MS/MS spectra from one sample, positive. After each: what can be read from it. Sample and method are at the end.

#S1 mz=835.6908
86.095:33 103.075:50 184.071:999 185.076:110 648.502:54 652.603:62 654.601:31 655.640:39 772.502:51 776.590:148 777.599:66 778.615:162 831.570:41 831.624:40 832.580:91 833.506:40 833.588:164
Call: Ion formula probably C46H96N2O8P+. This scan alone may not settle the call. Elutes at 9.9 min.

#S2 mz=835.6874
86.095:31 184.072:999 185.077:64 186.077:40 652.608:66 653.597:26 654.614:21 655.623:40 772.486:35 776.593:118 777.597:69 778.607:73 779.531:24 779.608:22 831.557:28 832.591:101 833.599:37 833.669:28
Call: Ion formula probably C46H96N2O8P+. Elutes at 9.4 min.

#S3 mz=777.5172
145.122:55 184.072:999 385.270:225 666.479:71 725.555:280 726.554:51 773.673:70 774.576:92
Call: Ion formula probably C43H74N2O8P+. Elutes at 8.2 min.

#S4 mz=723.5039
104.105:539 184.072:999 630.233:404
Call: Tentatively the lipid LPC 32:7 (C40H68NO7P, [M+NH4]+). Elutes at 6.3 min.

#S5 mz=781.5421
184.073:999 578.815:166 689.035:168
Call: Ion formula probably C43H78N2O8P+. This scan alone may not settle the call. Elutes at 6.6 min.

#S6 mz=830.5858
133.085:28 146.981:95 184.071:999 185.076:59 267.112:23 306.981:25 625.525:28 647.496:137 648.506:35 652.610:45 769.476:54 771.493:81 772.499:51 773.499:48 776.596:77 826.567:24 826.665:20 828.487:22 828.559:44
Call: Ion formula probably C45H85NO10P+. Elutes at 9.9 min.

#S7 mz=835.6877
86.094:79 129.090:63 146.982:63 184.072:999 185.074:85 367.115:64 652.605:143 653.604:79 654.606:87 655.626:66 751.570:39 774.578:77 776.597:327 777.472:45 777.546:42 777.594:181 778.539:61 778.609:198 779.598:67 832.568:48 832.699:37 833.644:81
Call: Fragments: 652.605 C44H78NO2+, 129.090 C7H13O2+. C46H96N2O8P+; most likely C46H92NO8P as [M+NH4]+. No structure assigned. Elutes at 8.8 min.

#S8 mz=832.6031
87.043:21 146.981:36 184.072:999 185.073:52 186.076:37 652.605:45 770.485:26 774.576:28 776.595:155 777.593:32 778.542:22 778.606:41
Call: Ion formula probably C45H87NO10P+. This scan alone may not settle the call. Elutes at 9.0 min.

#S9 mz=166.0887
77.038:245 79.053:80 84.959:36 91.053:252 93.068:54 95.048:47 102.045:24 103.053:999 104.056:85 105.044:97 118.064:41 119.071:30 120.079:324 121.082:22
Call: Fragment formulas: 120.079 C8H10N+, 103.053 C8H7+, 91.053 C7H7+. Tentatively Phenylalanine, NC(Cc1ccccc1)C(=O)O (C9H11NO2, [M+H]+). Elutes at 0.5 min.
Structure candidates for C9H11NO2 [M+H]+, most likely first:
  Phenylalanine, NC(Cc1ccccc1)C(=O)O, p=68%
  something else, p=32%

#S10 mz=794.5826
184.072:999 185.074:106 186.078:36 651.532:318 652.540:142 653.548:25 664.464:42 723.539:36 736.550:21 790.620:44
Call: Ion formula probably C42H85NO10P+. Class: Glycerophospholipids. Elutes at 9.4 min.

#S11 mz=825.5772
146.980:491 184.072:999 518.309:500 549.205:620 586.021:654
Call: C45H82N2O9P+; most likely C45H78NO9P as [M+NH4]+. No structure assigned. Elutes at 6.5 min.

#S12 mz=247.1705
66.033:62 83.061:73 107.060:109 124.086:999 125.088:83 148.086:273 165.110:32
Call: Fragments: 148.086 C8H10N3+, 124.086 C6H10N3+. Ion formula probably C12H19N6+. Elutes at 12.0 min.

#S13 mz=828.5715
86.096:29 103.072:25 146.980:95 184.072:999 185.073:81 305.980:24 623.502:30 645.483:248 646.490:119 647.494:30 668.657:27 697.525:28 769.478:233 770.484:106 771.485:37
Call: Ion formula probably C45H83NO10P+. Elutes at 9.2 min.

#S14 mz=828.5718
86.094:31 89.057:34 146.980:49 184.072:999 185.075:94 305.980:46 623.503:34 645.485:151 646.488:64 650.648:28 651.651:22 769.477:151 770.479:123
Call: Ion formula probably C45H83NO10P+. Elutes at 9.2 min.

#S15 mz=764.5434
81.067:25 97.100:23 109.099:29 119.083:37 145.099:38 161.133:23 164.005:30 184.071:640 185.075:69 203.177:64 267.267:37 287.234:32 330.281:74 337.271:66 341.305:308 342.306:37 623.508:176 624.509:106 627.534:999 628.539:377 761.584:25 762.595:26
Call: Tentatively the lipid PS 34:0 (C40H78NO10P, [M+H]+). Elutes at 9.9 min.

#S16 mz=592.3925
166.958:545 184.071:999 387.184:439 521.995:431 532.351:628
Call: Likely the lipid PC 22:1 (C30H59NO8P, [M]+). Elutes at 6.8 min.

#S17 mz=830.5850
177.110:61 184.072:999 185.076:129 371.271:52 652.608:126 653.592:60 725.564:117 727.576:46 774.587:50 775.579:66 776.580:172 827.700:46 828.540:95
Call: Ion formula probably C45H85NO10P+. Elutes at 8.2 min.

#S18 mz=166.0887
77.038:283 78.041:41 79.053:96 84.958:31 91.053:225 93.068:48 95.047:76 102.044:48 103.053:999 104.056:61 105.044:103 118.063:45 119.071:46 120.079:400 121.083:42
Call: Fragments: 120.079 C8H10N+, 103.053 C8H7+, 95.047 C6H7O+, 91.053 C7H7+, 79.053 C6H7+, 77.038 C6H5+. [M+H]+ of C9H11NO2, probably Phenylalanine, NC(Cc1ccccc1)C(=O)O. Class: Carboxylic acids and derivatives. Elutes at 0.5 min.
Structure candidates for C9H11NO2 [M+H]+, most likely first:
  Phenylalanine, NC(Cc1ccccc1)C(=O)O, p=88%
  something else, p=12%

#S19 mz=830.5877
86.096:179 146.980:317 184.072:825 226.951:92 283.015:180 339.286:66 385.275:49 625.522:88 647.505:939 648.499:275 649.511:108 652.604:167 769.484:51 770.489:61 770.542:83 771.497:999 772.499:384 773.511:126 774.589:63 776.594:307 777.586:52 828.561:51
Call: Ion formula probably C45H85NO10P+. This scan alone may not settle the call. Elutes at 12.1 min.

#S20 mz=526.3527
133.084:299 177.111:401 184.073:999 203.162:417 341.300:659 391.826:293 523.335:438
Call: C25H53NO8P+; most likely C25H52NO8P as [M+H]+. No structure assigned. Class: Glycerophospholipids. This scan alone may not settle the call. Elutes at 6.9 min.

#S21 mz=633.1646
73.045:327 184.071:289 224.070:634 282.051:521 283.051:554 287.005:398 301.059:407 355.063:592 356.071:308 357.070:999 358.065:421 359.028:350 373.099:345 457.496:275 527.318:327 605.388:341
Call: Likely siloxane background ion. This scan alone may not settle the call. Elutes at 9.0 min.

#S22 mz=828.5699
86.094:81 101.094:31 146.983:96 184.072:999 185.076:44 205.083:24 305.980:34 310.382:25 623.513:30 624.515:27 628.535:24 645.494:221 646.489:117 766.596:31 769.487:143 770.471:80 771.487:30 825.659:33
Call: Ion formula probably C45H83NO10P+. Elutes at 8.5 min.

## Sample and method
Sample origin: Homo sapiens
Instrument: maXis
Material: blood serum
Clinical group: inflammatory bowel disease
Dataset: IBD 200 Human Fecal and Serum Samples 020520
